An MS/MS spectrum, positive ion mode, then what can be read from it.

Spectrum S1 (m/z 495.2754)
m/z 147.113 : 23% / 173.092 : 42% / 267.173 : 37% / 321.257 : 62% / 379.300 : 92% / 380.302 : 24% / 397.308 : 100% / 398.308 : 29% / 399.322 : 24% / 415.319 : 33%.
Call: Composition C27H43O6S+; not identified further. This scan alone may not settle the call. Much of the strong signal is not assigned to this ion. Elutes at 322 s.

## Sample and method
Source given for the study: animalia
MS platform: maXis
Preparation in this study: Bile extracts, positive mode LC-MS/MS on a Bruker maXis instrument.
Material: bile
Method: positive mode LC-MS/MS, maXis
Dataset: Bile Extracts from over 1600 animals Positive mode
Keywords: Bile Acids, Animals, Bile Salts
